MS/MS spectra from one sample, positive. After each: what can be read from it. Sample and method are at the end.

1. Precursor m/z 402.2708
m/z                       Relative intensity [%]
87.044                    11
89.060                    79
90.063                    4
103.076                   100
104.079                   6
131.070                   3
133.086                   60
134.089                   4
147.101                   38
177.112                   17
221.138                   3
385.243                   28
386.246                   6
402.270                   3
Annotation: [M+NH4]+ of C17H36O9, probably COCCOCCOCCOCCOCCOCCOCCOCCO. RT = 2.3 min.
Ranked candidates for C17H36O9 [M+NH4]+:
COCCOCCOCCOCCOCCOCCOCCOCCO 0.77
not listed 0.23
Peak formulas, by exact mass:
m/z 402.270 precursor
m/z 385.243 C17H37O9+ (NH3 lost)
m/z 147.101 C7H15O3+
m/z 103.076 C5H11O2+
m/z 89.060 C4H9O2+
m/z 87.044 C4H7O2+

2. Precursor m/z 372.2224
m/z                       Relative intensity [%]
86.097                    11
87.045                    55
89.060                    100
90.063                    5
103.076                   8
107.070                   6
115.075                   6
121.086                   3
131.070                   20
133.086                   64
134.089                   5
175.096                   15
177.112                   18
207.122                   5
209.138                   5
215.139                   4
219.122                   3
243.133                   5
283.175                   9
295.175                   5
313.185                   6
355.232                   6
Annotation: Ion C15H34NO9+, likely [M+NH4]+ of C15H30O9; structure open. A better scan would help confirm this. RT = 2.3 min.
Ranked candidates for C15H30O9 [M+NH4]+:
O=C(O)CCOCCOCCOCCOCCOCCOCCO 0.35
COC(=O)COCCOCCOCCOCCOCCOCCO 0.07
not listed 0.58
Peak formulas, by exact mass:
m/z 313.185 C13H29O8+ (C2H5NO lost)
m/z 295.175 C13H27O7+ (C2H7NO2 lost)
m/z 283.175 C12H27O7+ (C3H7NO2 lost)
m/z 209.138 C9H21O5+ (C6H13NO4 lost)
m/z 207.122 C9H19O5+ (C6H15NO4 lost)
m/z 175.096 C8H15O4+ (C7H19NO5 lost)
m/z 131.070 C6H11O3+
m/z 115.075 C6H11O2+
m/z 107.070 C4H11O3+
m/z 103.076 C5H11O2+
m/z 89.060 C4H9O2+
m/z 87.045 C4H7O2+

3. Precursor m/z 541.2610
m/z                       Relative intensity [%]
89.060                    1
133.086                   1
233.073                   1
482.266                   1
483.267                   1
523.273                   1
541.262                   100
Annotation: Composition C22H46KO12+; not identified further. Another ion of the same compound would help confirm this. RT = 2.3 min

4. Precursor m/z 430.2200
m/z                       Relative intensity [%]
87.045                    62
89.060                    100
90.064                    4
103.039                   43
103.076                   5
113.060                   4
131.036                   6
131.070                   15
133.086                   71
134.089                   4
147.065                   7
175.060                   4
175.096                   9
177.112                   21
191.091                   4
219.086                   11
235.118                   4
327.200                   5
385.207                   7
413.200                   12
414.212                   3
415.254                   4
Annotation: Fragments with one fitting formula: 103.076 C5H11O2+, 103.039 C4H7O3+, 89.060 C4H9O2+, 87.045 C4H7O2+. Often a marker: 89.060 (polyethylene glycol unit); isomers are possible. Ranked ion formulas (unconfirmed): C24H32NO6+, score 0.08. RT = 2.3 min

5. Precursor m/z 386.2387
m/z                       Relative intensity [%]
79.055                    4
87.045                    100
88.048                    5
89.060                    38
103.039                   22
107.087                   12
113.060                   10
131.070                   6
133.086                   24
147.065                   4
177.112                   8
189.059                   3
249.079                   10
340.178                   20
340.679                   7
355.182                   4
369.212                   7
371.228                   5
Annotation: Ion C16H36NO9+, likely [M+NH4]+ of C16H32O9; structure open. A better scan would help confirm this. RT = 2.4 min.
Peak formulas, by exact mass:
m/z 369.212 C16H33O9+ (NH3 lost)
m/z 131.070 C6H11O3+
m/z 113.060 C6H9O2+
m/z 103.039 C4H7O3+
m/z 89.060 C4H9O2+
m/z 87.045 C4H7O2+

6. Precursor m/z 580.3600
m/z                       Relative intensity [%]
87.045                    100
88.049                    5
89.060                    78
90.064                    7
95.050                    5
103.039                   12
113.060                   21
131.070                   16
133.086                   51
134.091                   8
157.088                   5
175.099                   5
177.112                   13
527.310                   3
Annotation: Fragments with one fitting formula: 113.060 C6H9O2+, 103.039 C4H7O3+, 89.060 C4H9O2+, 87.045 C4H7O2+. Often a marker: 89.060 (polyethylene glycol unit); isomers are possible. RT = 2.4 min

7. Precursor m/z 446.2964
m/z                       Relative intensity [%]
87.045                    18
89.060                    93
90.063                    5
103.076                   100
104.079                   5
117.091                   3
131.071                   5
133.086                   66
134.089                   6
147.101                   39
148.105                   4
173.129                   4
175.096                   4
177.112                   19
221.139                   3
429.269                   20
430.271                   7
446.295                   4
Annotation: [M+NH4]+ of C19H40O10, probably nonaethylene glycol monomethyl ether, COCCOCCOCCOCCOCCOCCOCCOCCOCCO. Likely class: Organooxygen compounds. RT = 2.4 min.
Ranked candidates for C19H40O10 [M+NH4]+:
nonaethylene glycol monomethyl ether, COCCOCCOCCOCCOCCOCCOCCOCCOCCO 0.73
not listed 0.27
Peak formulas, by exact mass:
m/z 446.295 precursor
m/z 429.269 C19H41O10+ (NH3 lost)
m/z 147.101 C7H15O3+
m/z 131.071 C6H11O3+
m/z 103.076 C5H11O2+
m/z 89.060 C4H9O2+
m/z 87.045 C4H7O2+

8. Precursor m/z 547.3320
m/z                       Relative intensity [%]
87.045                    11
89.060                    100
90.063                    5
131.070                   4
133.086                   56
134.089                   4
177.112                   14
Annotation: [M+H]+ of C24H50O13, probably dodecaethylene glycol, OCCOCCOCCOCCOCCOCCOCCOCCOCCOCCOCCOCCO. RT = 2.4 min.
Ranked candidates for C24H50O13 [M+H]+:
dodecaethylene glycol, OCCOCCOCCOCCOCCOCCOCCOCCOCCOCCOCCOCCO 0.84
not listed 0.16
Peak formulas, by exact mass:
m/z 89.060 C4H9O2+
m/z 87.045 C4H7O2+

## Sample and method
Organism: Homo sapiens
MS platform: Q Exactive
Preparation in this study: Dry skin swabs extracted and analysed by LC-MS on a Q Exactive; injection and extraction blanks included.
This injection: material: skin swab, left hip (dry swab); clinical group: pre rupture; time: 0 days since placement
Title: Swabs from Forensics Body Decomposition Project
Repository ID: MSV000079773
